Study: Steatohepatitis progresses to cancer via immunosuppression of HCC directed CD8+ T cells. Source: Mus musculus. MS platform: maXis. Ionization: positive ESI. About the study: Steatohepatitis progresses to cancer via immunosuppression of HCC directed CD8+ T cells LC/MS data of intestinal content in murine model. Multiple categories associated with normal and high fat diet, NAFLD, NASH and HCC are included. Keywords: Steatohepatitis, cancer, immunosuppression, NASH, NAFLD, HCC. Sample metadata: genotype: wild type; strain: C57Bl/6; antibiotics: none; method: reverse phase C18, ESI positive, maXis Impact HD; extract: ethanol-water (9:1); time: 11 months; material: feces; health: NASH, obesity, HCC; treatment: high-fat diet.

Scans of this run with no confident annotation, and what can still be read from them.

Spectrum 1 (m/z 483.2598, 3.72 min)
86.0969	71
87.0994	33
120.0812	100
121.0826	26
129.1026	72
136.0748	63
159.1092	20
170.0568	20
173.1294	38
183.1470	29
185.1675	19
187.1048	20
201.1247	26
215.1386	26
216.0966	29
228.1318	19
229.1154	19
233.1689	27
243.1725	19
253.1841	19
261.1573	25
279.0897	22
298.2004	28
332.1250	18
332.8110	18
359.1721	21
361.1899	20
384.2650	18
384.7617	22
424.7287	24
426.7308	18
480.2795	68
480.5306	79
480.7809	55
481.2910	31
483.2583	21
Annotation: By mass alone: 129.1026 C6H13N2O+, 120.0812 C8H10N+, 86.0969 C5H12N+. No formula scored well. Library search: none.

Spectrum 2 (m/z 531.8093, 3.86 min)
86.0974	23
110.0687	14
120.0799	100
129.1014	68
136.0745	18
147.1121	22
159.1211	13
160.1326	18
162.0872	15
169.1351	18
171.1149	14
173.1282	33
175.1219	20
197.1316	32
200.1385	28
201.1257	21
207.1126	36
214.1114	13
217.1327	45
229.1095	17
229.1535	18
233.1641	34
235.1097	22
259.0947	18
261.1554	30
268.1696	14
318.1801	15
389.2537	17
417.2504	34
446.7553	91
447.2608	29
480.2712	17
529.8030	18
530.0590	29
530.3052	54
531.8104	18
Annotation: By mass alone: 147.1121 C6H15N2O2+, 120.0799 C8H10N+, 86.0974 C5H12N+. No formula scored well. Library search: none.

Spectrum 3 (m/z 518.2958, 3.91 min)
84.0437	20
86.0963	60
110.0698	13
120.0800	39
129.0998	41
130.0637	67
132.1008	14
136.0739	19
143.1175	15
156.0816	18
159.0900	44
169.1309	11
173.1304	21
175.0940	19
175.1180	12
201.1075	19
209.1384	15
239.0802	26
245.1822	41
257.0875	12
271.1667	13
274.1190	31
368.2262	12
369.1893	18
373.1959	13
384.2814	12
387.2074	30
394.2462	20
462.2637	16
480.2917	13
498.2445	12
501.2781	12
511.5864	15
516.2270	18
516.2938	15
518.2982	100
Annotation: By mass alone: 120.0800 C8H10N+, 86.0963 C5H12N+, 84.0437 C4H6NO+. No formula scored well. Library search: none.
